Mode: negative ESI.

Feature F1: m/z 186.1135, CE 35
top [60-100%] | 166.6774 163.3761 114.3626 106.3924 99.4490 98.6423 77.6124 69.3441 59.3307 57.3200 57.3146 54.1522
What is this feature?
Best ion formula, uncertain: C9H16NO3-. This scan alone may not settle the call. Much of the strong signal is not assigned to this ion. RT = 7.5 min

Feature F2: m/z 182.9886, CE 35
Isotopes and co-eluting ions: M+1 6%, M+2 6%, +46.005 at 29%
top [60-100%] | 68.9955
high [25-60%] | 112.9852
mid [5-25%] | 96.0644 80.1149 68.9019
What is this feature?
Best ion formula, uncertain: C3HF6O2-. RT = 7.7 min.
Peak formulas, by exact mass: 112.9852 C2F3O2- (CHF3 lost); 68.9955 CF3-

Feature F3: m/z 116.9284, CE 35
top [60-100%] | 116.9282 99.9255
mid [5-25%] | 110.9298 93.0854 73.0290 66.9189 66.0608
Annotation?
Reads as inorganic or metal-containing ion. RT = 7.8 min

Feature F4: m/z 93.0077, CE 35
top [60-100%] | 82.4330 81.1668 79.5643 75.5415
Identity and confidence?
Reads as inorganic or metal-containing ion. This scan alone may not settle the call. RT = 7.5 min

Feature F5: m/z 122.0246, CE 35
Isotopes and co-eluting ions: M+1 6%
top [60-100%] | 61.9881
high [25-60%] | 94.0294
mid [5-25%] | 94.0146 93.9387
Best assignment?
Best ion formula, uncertain: C6H4NO2-. This scan alone may not settle the call. Much of the strong signal is not assigned to this ion. RT = 7.8 min

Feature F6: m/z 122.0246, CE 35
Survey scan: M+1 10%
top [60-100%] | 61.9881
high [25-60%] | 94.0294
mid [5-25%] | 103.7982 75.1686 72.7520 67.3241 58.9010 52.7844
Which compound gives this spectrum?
Best ion formula, uncertain: C6H4NO2-. This scan alone may not settle the call. Much of the strong signal is not assigned to this ion. RT = 7.7 min

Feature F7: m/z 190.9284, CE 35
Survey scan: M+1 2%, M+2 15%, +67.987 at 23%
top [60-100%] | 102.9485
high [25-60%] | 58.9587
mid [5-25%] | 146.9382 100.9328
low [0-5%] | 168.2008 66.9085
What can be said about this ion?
Reads as inorganic or metal-containing ion. RT = 7.6 min

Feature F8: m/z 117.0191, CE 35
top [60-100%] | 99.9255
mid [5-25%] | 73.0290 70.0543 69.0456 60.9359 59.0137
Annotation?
Composition C4H5O4-; not identified further. The spectrum may be mixed. RT = 7.5 min

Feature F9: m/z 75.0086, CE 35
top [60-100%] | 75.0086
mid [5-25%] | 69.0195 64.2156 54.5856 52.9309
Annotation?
Composition C2H3O3-; not identified further. May be an in-source fragment. RT = 7.8 min

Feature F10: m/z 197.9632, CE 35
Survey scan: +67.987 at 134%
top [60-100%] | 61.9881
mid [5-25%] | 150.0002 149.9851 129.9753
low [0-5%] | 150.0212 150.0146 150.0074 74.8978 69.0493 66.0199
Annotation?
Candidate ion formulas, none certain: C3H5NO5PS-, score 0.18. RT = 7.6 min

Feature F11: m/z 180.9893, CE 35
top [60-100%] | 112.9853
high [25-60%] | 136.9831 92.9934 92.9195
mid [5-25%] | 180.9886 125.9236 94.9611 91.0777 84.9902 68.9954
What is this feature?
Reads as inorganic or metal-containing ion. The spectrum may be mixed. RT = 7.6 min

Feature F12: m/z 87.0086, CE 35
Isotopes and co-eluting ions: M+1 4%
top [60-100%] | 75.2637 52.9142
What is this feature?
Composition C3H3O3-; not identified further. May be an in-source fragment. Much of the strong signal is not assigned to this ion. RT = 7.6 min

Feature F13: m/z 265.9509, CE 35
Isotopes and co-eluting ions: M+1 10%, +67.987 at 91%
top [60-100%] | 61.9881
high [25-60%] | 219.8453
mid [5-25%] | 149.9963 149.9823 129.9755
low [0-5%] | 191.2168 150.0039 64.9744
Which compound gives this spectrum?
Probably not a sample metabolite as such: salt cluster ion, C3H3NO9Na3-. RT = 7.6 min

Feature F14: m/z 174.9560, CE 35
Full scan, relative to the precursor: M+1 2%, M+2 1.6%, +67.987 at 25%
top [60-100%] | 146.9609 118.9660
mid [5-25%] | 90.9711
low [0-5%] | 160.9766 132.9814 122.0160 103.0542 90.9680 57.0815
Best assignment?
Probably not a sample metabolite as such: calcium adduct ion, CaC3H3O6-. RT = 7.8 min

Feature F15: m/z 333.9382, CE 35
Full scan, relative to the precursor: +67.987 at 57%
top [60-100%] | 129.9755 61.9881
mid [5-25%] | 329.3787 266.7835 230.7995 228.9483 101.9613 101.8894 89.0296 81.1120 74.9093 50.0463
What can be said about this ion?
Probably not a sample metabolite as such: salt cluster ion, C4NO7F6Na2-. This scan alone may not settle the call. RT = 7.6 min

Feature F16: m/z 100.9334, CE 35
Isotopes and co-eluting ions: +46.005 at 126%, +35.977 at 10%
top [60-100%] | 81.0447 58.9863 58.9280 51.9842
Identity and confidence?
Reads as inorganic or metal-containing ion. RT = 7.7 min

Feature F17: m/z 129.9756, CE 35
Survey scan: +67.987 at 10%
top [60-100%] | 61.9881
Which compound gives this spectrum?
Reads as inorganic or metal-containing ion. This scan alone may not settle the call. RT = 7.6 min

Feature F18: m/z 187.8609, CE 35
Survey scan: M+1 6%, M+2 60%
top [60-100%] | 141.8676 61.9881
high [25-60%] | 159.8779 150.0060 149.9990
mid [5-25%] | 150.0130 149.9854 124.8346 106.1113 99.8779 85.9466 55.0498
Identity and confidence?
Reads as inorganic or metal-containing ion. This scan alone may not settle the call. RT = 7.8 min

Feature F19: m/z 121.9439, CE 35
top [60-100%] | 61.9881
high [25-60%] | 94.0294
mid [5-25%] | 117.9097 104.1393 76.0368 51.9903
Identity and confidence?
Reads as inorganic or metal-containing ion. This scan alone may not settle the call. The spectrum may be mixed. RT = 7.7 min

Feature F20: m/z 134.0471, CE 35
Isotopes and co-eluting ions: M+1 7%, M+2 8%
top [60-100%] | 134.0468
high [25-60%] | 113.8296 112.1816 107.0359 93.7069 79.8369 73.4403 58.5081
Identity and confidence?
Best ion formula, uncertain: C5H4N5-. This scan alone may not settle the call. Much of the strong signal is not assigned to this ion. RT = 7.7 min

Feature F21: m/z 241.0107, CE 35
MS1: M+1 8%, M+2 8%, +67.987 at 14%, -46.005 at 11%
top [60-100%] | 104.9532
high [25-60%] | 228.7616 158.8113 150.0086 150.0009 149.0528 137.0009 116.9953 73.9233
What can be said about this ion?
Best ion formula, uncertain: C6H4F7O2-. The call may need more than this one scan. Much of the strong signal is not assigned to this ion. RT = 7.7 min

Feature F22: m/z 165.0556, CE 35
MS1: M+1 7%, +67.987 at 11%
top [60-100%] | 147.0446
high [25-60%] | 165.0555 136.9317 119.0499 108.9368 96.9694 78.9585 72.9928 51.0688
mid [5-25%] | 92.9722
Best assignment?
Composition C9H9O3-; not identified further. This scan alone may not settle the call. RT = 7.6 min

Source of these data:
Sample origin: Vibrio cholerae
Acquired on: Thermo Fusion Orbitrap
Material: bacterial cells
Method: rp neg
Strain: N16961 background
Dataset: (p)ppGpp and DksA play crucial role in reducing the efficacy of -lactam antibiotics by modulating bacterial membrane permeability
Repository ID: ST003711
